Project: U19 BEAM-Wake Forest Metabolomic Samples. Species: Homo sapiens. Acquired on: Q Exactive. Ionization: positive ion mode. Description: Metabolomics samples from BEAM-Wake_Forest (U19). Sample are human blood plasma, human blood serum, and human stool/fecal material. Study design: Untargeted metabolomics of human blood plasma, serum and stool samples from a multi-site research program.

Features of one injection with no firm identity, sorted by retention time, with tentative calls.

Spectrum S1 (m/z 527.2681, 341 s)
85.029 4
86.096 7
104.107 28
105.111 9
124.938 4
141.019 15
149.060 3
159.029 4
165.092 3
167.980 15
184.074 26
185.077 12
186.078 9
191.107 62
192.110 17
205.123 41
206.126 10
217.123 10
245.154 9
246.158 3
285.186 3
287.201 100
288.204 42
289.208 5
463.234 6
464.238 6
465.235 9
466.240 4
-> Low-mass fragments fit 141.019 C6H5O4+, 104.107 C5H14NO+, 86.096 C5H12N+. Commonly read as 104.107 (choline), though other structures fit.

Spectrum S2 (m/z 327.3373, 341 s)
98.984 22
244.015 3
310.311 100 C20H40NO+ (loss of NH3)
311.314 25
327.337 6 C20H43N2O+ (precursor)
-> Likely formula C20H42N2O ([M+H]+, ion C20H43N2O+). A better scan would help confirm this.
Chance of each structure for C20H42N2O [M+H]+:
N-(2-aminoethyl)octadecanamide, CCCCCCCCCCCCCCCCCC(=O)NCCN: 0.14
CCCCCCCCCCCCCCCCC(=O)NCCCN (in silico): 0.04
not listed: 0.82

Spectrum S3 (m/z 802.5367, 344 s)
51.066 5
51.938 5
64.002 5
70.065 11 C4H8N+
70.072 7
72.081 11 C4H10N+
84.081 14 C5H10N+
86.097 88 C5H12N+
90.878 7
104.107 15 C5H14NO+
120.081 9 C8H10N+
128.826 8
129.103 9
146.982 100 C2H5NaO4P+
184.074 21
245.965 7
296.962 8
353.400 7
385.708 8
414.223 7
426.470 7
498.769 8
720.945 9
-> Probably PC 36:5, C44H78NO8P, as [M+Na]+.

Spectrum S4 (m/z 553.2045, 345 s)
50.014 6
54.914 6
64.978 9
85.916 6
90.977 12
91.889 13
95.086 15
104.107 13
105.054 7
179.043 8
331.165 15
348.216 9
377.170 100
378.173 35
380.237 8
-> Low-mass fragments fit 104.107 C5H14NO+, 95.086 C7H11+.

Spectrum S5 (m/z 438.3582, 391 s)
57.070 8 C4H9+
67.055 6 C5H7+
69.070 12 C5H9+
71.086 4
79.055 4 C6H7+
81.070 15 C6H9+
83.086 12 C6H11+
85.101 4
89.060 13
93.070 4
95.086 15 C7H11+
97.101 11 C7H13+
105.070 100 C8H9+
106.073 8
107.086 5 C8H11+
109.101 13 C8H13+
111.117 6 C8H15+
119.086 4 C9H11+
121.102 8 C9H13+
123.117 6 C9H15+
133.087 8
133.102 5 C10H13+
135.117 4 C10H15+
141.128 6 C9H17O+
147.117 4
149.133 6 C11H17+
161.133 6 C12H17+
175.148 3
239.149 9
245.227 7 C18H29+
263.237 7 C18H31O+
281.248 6 C18H33O2+
299.258 10 C18H35O3+
375.326 4
403.322 4
403.357 15
-> Likely formula C26H44O4 ([M+NH4]+, ion C26H48NO4+).
Chance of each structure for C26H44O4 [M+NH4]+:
CCCCCCCCC(O)C(O)CCCCCCCC(=O)OCCc1ccccc1 (in silico): 0.19
not listed: 0.81

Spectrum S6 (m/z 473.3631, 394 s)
55.055 11 C4H7+
58.915 9
64.978 50
67.055 32 C5H7+
69.070 35 C5H9+
81.070 36 C6H9+
83.049 14 C5H7O+
83.086 15 C6H11+
90.977 100
93.070 22 C7H9+
95.030 10
95.086 36 C7H11+
97.101 17 C7H13+
105.070 18 C8H9+
107.086 17 C8H11+
109.101 27 C8H13+
119.086 16 C9H11+
123.117 23 C9H15+
137.133 13 C10H17+
145.102 14 C11H13+
163.112 14 C11H15O+
173.133 15 C13H17+
189.164 12 C14H21+
200.953 66
298.869 14
325.211 27
326.652 12
392.359 15
399.041 12
473.363 44 C30H49O4+ (precursor)
-> Ion formula probably C30H49O4+.

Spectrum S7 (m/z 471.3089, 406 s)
55.055 21 C4H7+
57.070 19 C4H9+
64.978 46
67.055 14 C5H7+
69.070 37 C5H9+
71.086 23 C5H11+
81.070 33 C6H9+
83.086 41 C6H11+
85.101 11 C6H13+
93.070 10 C7H9+
95.086 37 C7H11+
97.065 12 C6H9O+
97.101 42 C7H13+
107.086 14 C8H11+
109.101 21 C8H13+
111.117 25 C8H15+
119.086 17 C9H11+
121.101 13 C9H13+
123.081 10 C8H11O+
123.117 13 C9H15+
133.102 12 C10H13+
135.117 11 C10H15+
147.117 13 C11H15+
149.133 12 C11H17+
166.981 9
175.149 9 C13H19+
191.066 100
200.953 39
263.237 14
377.341 21
391.357 19
395.351 21
416.363 10
417.336 14
417.373 24
435.382 14
-> Likely formula C24H48O6 ([M+K]+, ion C24H48KO6+). Class: Glycerolipids. Another ion of the same compound would help confirm this.

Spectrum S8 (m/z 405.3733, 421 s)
55.055 18 C4H7+
57.070 23 C4H9+
67.055 72 C5H7+
69.070 46 C5H9+
71.086 14 C5H11+
81.070 98 C6H9+
82.073 8
83.086 43 C6H11+
85.101 7 C6H13+
93.070 7 C7H9+
95.086 100 C7H11+
97.065 8 C6H9O+
97.101 36 C7H13+
105.070 7 C8H9+
107.086 12 C8H11+
109.101 56 C8H13+
111.117 19 C8H15+
119.086 9 C9H11+
121.101 14 C9H13+
123.117 29 C9H15+
133.102 9 C10H13+
135.117 13 C10H15+
137.133 18 C10H17+
147.117 10 C11H15+
149.133 10 C11H17+
151.148 14 C11H19+
163.149 7 C12H19+
165.164 9 C12H21+
173.133 6 C13H17+
209.154 7 C13H21O2+
263.273 8 C19H35+
279.233 8 C18H31O2+
307.264 9 C20H35O2+ (loss of C7H14)
321.278 6 C21H37O2+ (loss of C6H12)
360.324 32
405.373 88 C27H49O2+ (precursor)
-> Likely formula C27H48O2 ([M+H]+, ion C27H49O2+). Class: Fatty Acyls.

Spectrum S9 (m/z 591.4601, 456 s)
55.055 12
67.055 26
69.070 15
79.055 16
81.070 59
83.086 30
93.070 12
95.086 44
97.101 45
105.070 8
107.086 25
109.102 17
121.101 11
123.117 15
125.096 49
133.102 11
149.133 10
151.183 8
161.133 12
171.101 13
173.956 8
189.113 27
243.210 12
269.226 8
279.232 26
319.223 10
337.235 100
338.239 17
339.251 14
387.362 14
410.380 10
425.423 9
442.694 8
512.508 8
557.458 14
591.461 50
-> Low-mass fragments fit 171.101 C9H15O3+, 161.133 C12H17+, 149.133 C11H17+, 133.102 C10H13+, 125.096 C8H13O+, 123.117 C9H15+, 121.101 C9H13+, 109.102 C8H13+, 107.086 C8H11+, 105.070 C8H9+, 97.101 C7H13+, 95.086 C7H11+, 93.070 C7H9+, 83.086 C6H11+, 81.070 C6H9+, 79.055 C6H7+, 69.070 C5H9+, 67.055 C5H7+, 55.055 C4H7+. Formula candidates: C34H64NaO6+ 0.14.

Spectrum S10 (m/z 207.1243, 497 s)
59.061 5 C2H7N2+
83.061 7 C4H7N2+
107.061 17 C6H7N2+
115.964 100
116.972 3
117.960 22
118.086 3
124.087 20 C6H10N3+ (loss of C4H5NO)
125.071 5 C6H9N2O+ (loss of C4H6N2)
133.975 18
140.069 37 C5H8N4O+•
148.087 22 C8H10N3+ (loss of C2H5NO)
149.060 3
149.071 10 C8H9N2O+ (loss of C2H6N2)
149.091 3
150.066 7 C7H8N3O+ (loss of C3H7N)
150.103 5 C8H12N3+ (loss of C2H3NO)
165.114 29 C8H13N4+ (loss of C2H2O)
165.991 9
166.098 24 C8H12N3O+ (loss of C2H3N)
166.117 6
167.082 10
167.987 3
184.002 8
189.114 6 C10H13N4+ (loss of H2O)
190.098 23 C10H12N3O+ (loss of NH3)
207.124 19 C10H15N4O+ (precursor)
-> Ion formula probably C10H15N4O+.

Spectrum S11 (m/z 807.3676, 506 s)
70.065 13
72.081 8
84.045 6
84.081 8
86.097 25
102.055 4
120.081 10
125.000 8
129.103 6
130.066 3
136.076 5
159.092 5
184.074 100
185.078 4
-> Low-mass fragments fit 129.103 C6H13N2O+, 120.081 C8H10N+, 86.097 C5H12N+, 84.081 C5H10N+, 84.045 C4H6NO+, 72.081 C4H10N+, 70.065 C4H8N+.
